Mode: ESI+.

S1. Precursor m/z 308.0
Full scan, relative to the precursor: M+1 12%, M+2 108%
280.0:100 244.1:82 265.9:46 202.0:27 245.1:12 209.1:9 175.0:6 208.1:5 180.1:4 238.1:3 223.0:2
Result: Likely inorganic or metal-containing ion. A better scan would help confirm this. Confidence 0.78. Eluted at 4.0 min. CE 35.

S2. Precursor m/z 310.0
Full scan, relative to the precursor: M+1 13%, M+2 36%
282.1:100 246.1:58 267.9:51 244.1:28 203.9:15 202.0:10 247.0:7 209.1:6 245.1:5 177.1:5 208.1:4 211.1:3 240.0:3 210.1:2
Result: Likely inorganic or metal-containing ion. A better scan would help confirm this. Confidence 0.78. Eluted at 3.8 min. CE 35.

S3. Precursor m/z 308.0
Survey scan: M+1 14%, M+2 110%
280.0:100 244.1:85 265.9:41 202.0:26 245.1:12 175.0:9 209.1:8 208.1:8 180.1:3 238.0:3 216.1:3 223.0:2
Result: Likely inorganic or metal-containing ion. A better scan would help confirm this. Confidence 0.78. Eluted at 3.8 min. CE 35.

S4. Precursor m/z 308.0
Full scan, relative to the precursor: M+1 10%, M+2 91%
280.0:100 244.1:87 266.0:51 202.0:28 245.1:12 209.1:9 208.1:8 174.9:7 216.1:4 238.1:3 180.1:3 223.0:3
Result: Likely inorganic or metal-containing ion. A better scan would help confirm this. Confidence 0.78. Eluted at 4.0 min. CE 35.

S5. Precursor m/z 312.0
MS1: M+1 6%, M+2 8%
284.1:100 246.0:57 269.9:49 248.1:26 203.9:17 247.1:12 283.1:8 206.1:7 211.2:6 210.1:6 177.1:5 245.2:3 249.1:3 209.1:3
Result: Likely inorganic or metal-containing ion. A better scan would help confirm this. Confidence 0.78. Eluted at 4.0 min. CE 35.

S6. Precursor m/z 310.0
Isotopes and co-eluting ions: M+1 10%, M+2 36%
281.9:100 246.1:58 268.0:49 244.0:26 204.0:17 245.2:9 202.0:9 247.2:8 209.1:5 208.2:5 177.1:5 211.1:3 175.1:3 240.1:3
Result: Likely inorganic or metal-containing ion. Confidence 0.80. Eluted at 3.7 min. CE 35.

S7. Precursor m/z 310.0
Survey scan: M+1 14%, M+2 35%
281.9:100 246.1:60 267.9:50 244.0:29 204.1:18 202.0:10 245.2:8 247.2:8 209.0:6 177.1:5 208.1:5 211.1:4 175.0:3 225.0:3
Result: Likely inorganic or metal-containing ion. Confidence 0.80. Eluted at 4.0 min. CE 35.

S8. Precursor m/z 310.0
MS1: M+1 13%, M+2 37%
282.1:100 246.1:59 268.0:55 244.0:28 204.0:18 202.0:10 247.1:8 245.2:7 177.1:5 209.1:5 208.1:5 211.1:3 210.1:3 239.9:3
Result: Likely inorganic or metal-containing ion. A better scan would help confirm this. Confidence 0.78. Eluted at 3.7 min. CE 35.

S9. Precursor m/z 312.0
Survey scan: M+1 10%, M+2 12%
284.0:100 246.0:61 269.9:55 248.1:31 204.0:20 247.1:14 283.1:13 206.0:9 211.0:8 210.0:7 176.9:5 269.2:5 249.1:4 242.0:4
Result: Likely inorganic or metal-containing ion. A better scan would help confirm this. Confidence 0.78. Eluted at 4.1 min. CE 35.

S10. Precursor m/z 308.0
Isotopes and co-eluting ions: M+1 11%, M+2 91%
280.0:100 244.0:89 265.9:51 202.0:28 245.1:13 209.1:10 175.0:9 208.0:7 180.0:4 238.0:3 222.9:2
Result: Likely inorganic or metal-containing ion. A better scan would help confirm this. Confidence 0.78. Eluted at 4.1 min. CE 35.

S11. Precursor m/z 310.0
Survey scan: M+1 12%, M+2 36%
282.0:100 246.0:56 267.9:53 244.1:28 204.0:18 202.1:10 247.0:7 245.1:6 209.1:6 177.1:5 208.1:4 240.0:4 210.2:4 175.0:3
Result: Likely inorganic or metal-containing ion. A better scan would help confirm this. Confidence 0.78. Eluted at 3.9 min. CE 35.

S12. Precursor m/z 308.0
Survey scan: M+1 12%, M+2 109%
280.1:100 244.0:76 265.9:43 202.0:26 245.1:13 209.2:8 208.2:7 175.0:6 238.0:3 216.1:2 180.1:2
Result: Likely inorganic or metal-containing ion. A better scan would help confirm this. Confidence 0.78. Eluted at 4.0 min. CE 35.

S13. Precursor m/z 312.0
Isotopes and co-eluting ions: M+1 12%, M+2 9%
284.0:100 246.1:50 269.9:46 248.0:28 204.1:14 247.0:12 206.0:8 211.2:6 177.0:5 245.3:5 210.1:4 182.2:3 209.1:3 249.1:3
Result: Likely inorganic or metal-containing ion. Confidence 0.80. Eluted at 3.7 min. CE 35.

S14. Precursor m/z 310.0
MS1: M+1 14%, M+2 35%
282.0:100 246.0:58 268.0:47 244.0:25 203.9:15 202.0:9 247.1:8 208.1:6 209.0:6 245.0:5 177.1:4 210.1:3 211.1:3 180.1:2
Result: Likely inorganic or metal-containing ion. A better scan would help confirm this. Confidence 0.78. Eluted at 3.8 min. CE 35.

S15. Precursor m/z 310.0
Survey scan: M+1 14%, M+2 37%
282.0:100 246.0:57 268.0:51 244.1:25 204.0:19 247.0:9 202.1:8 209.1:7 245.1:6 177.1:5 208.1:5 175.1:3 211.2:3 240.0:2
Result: Likely inorganic or metal-containing ion. A better scan would help confirm this. Confidence 0.78. Eluted at 3.7 min. CE 35.

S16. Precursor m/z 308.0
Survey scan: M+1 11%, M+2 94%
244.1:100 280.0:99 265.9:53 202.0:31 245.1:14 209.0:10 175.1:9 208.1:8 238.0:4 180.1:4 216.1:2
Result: Likely inorganic or metal-containing ion. A better scan would help confirm this. Confidence 0.78. Eluted at 3.8 min. CE 35.

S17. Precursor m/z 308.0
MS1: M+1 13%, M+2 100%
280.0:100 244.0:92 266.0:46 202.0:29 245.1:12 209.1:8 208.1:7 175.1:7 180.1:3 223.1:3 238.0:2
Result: Likely inorganic or metal-containing ion. A better scan would help confirm this. Confidence 0.78. Eluted at 3.7 min. CE 35.

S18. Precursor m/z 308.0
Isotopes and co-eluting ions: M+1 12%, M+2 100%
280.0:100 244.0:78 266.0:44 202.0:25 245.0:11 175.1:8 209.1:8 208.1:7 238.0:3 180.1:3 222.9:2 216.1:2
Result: Likely inorganic or metal-containing ion. A better scan would help confirm this. Confidence 0.78. Eluted at 3.9 min. CE 35.

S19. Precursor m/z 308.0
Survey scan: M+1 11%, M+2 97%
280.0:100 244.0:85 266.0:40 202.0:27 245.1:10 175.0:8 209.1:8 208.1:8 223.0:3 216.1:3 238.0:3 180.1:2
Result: Likely inorganic or metal-containing ion. A better scan would help confirm this. Confidence 0.78. Eluted at 3.8 min. CE 35.

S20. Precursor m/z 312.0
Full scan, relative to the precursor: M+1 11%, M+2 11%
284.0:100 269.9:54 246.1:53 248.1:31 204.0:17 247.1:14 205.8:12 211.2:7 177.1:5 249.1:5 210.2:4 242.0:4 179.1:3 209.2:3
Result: Likely inorganic or metal-containing ion. A better scan would help confirm this. Confidence 0.78. Eluted at 4.0 min. CE 35.

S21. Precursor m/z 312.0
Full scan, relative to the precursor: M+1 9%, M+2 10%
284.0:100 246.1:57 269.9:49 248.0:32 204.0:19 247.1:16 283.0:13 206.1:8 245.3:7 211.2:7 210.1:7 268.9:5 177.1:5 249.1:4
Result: Likely inorganic or metal-containing ion. A better scan would help confirm this. Confidence 0.78. Eluted at 3.7 min. CE 35.

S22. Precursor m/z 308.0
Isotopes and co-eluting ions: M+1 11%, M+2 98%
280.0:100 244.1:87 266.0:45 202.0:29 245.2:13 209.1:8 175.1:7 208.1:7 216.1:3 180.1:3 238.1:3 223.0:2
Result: Likely inorganic or metal-containing ion. A better scan would help confirm this. Confidence 0.78. Eluted at 3.9 min. CE 35.

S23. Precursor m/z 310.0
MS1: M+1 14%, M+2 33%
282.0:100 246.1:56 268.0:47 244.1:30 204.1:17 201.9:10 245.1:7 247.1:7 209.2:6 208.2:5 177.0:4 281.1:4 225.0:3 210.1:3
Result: Likely inorganic or metal-containing ion. A better scan would help confirm this. Confidence 0.78. Eluted at 3.8 min. CE 35.

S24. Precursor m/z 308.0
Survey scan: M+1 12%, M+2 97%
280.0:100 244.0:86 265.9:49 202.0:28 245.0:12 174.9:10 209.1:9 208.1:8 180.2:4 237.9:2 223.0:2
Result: Likely inorganic or metal-containing ion. A better scan would help confirm this. Confidence 0.78. Eluted at 3.9 min. CE 35.

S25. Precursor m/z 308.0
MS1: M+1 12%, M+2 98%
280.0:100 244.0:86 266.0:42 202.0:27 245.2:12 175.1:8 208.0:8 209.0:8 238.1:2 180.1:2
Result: Likely inorganic or metal-containing ion. A better scan would help confirm this. Confidence 0.78. Eluted at 3.7 min. CE 35.

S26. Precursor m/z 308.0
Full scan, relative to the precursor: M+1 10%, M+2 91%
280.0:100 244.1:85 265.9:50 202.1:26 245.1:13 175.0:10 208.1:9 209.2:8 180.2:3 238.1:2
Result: Likely inorganic or metal-containing ion. A better scan would help confirm this. Confidence 0.78. Eluted at 4.1 min. CE 35.

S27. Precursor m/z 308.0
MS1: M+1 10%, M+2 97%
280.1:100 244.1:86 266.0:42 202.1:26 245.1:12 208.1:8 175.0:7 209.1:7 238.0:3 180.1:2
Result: Likely inorganic or metal-containing ion. A better scan would help confirm this. Confidence 0.78. Eluted at 3.9 min. CE 35.

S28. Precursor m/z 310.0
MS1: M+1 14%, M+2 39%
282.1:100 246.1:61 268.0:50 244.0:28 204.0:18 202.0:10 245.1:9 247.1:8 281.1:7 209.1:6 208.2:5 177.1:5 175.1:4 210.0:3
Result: Likely inorganic or metal-containing ion. A better scan would help confirm this. Confidence 0.78. Eluted at 3.8 min. CE 35.

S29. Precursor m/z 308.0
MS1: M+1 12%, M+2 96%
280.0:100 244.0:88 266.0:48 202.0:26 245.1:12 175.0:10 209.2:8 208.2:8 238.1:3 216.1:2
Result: Likely inorganic or metal-containing ion. A better scan would help confirm this. Confidence 0.78. Eluted at 3.8 min. CE 35.

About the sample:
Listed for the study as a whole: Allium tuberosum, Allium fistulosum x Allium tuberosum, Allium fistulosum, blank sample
MS platform: LTQ-FT (Thermo Fisher Scientific)
This injection: cultivar: Nakamidori; tissue: leaf; organism: Allium fistulosum x Allium tuberosum
Title: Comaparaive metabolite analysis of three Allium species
